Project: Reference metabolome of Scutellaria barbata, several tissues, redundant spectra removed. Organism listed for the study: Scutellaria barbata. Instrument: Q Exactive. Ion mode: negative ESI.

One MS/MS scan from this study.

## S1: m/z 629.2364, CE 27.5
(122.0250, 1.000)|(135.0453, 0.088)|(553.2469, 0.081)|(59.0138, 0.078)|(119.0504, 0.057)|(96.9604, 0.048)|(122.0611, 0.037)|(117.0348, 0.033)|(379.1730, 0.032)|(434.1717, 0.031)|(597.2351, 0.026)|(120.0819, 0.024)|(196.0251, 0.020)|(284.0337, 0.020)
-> Small ions: 59.0138 C2H3O2-. Tentative formulas, best first: C31H37N2O12- (score 0.09, explains 85%). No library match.
